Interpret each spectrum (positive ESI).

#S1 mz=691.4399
187.0744 18
205.0877 45 C12H13O3+
223.0940 35
233.0816 53 C13H13O4+
251.0948 124
252.0939 24
269.1032 95 C13H17O6+
270.1101 19
325.1615 27
347.1451 20
459.2653 36
516.3298 26
517.3377 23
519.2958 63 C27H44NaO8+
571.4006 29
572.4008 31
575.3528 25 C31H52NaO8+
628.4607 46
629.4669 20
631.4168 129 C35H60NaO8+ (C2H4O2 lost)
632.4229 50
633.4345 27
688.4750 155
689.4794 153
691.4412 999 precursor
Which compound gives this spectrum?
Tentative composition C37H64NaO10+. Observed at 5.5 min.

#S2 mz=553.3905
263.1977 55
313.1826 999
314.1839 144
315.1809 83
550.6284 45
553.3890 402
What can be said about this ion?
Ion C30H58NaO5S+, likely [M+Na]+ of C30H58O5S; structure open. Observed at 6.0 min.
Possible structures for C30H58O5S [M+Na]+ (probability): 37% Didodecyl 3,3'-sulphinylbispropionate, CCCCCCCCCCCCOC(=O)CC[S+]([O-])CCC(=O)OCCCCCCCCCCCC | 63% not listed

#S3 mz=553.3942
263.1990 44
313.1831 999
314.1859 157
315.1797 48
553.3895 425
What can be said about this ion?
Tentative composition C30H58NaO5S+. A better scan would help confirm this. Observed at 6.1 min.
Possible structures for C30H58O5S [M+Na]+ (probability): 24% Didodecyl 3,3'-sulphinylbispropionate, CCCCCCCCCCCCOC(=O)CC[S+]([O-])CCC(=O)OCCCCCCCCCCCC | 76% not listed

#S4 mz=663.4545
327.0771 111
383.1412 358 C22H24O4P+
384.1452 81
439.2053 605 C26H32O4P+
440.2087 167
441.2136 37
495.2653 999 C30H40O4P+
496.2682 302
551.3284 768 C34H48O4P+
552.3317 300
553.3361 37
607.3919 578 C38H56O4P+ (C4H8 lost)
608.3939 315
609.3951 47
Best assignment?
[M+H]+ of C42H63O4P, probably Tris(2,4-di-tert-butylphenyl)phosphate, CC(C)(C)c1ccc(OP(=O)(Oc2ccc(C(C)(C)C)cc2C(C)(C)C)Oc2ccc(C(C)(C)C)cc2C(C)(C)C)c(C(C)(C)C)c1. Likely class: Organic phosphoric acids and derivatives. Observed at 7.9 min.
Possible structures for C42H63O4P [M+H]+ (probability): 89% Tris(2,4-di-tert-butylphenyl)phosphate, CC(C)(C)c1ccc(OP(=O)(Oc2ccc(C(C)(C)C)cc2C(C)(C)C)Oc2ccc(C(C)(C)C)cc2C(C)(C)C)c(C(C)(C)C)c1 | 11% not listed

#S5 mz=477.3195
153.0516 43 C6H10NaO3+
171.0630 38 C6H12NaO4+
247.0878 53
253.0706 14
305.1744 52 C16H26NaO4+
306.1702 15
365.1948 159 C18H30NaO6+
366.1956 52
417.2953 113 C24H42NaO4+ (C2H4O2 lost)
418.2956 22
475.2945 11
477.3185 999 precursor
What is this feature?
Tentative composition C26H46NaO6+. Observed at 5.2 min.

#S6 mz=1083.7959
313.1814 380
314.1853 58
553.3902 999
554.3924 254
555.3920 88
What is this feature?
Tentative composition C66H108NaO10+. This ion alone may not settle the call. Some main peaks are unassigned, so the spectrum may be mixed. Observed at 6.1 min.

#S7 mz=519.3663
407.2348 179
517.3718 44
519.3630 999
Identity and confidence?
Tentative composition C29H52NaO6+. A better scan would help confirm this. Observed at 5.7 min.

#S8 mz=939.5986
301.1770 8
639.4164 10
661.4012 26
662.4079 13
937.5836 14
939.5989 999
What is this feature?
[M+Na]+ of C56H84O10; best candidate, uncertain: CC(C)(C)c1cc(CCC(=O)OCC(CO)(COC(=O)CCc2cc(C(C)(C)C)c(O)c(C(C)(C)C)c2)COC(=O)CCc2cc(C(C)(C)C)c(O)c(C(C)(C)C)c2)cc(C(C)(C)C)c1O. Observed at 5.5 min.
Possible structures for C56H84O10 [M+Na]+ (probability): 69% CC(C)(C)c1cc(CCC(=O)OCC(CO)(COC(=O)CCc2cc(C(C)(C)C)c(O)c(C(C)(C)C)c2)COC(=O)CCc2cc(C(C)(C)C)c(O)c(C(C)(C)C)c2)cc(C(C)(C)C)c1O | 31% not listed

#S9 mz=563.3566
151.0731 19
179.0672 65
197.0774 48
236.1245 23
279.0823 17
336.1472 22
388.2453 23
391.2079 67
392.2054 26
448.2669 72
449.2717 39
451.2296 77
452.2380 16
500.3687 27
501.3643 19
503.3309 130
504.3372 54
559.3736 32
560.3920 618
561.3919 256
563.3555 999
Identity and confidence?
Ion C30H52NaO8+, likely [M+Na]+ of C30H52O8; structure open. Observed at 5.1 min.

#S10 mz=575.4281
463.2996 123 C25H44NaO6+
464.3085 46
575.4282 999 precursor
What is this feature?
Ion C33H60NaO6+, likely [M+Na]+ of C33H60O6; structure open. Observed at 6.7 min.
Possible structures for C33H60O6 [M+Na]+ (probability): 30% tris(2-ethylhexyl) cyclohexane-1,2,4-tricarboxylate, CCCCC(CC)COC(=O)C1CCC(C(=O)OCC(CC)CCCC)C(C(=O)OCC(CC)CCCC)C1 | 10% tris(2-ethylhexyl) cyclohexane-1,3,5-tricarboxylate, CCCCC(CC)COC(=O)C1CC(C(=O)OCC(CC)CCCC)CC(C(=O)OCC(CC)CCCC)C1 | 4% tris(2-ethylhexyl) cyclohexane-1,2,3-tricarboxylate, CCCCC(CC)COC(=O)C1CCCC(C(=O)OCC(CC)CCCC)C1C(=O)OCC(CC)CCCC | 3% tris(6-methylheptyl) cyclohexane-1,2,4-tricarboxylate, CC(C)CCCCCOC(=O)C1CCC(C(=O)OCCCCCC(C)C)C(C(=O)OCCCCCC(C)C)C1 | 53% not listed

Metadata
Source given for the study: Actinobacterial Strains
Mass spectrometer: Bruker micrOTOF-QIII
Preparation in this study: Bacterial strain extracts analysed by LC-MS on a Bruker micrOTOF-QIII.
Method: Bruker micrOTOF-QIII
Material: Mud; sediment
Strain: CNX740
Title: Extracts and Metadata of 1000 Marine Actinobacterial Strains
Tags: proteomics
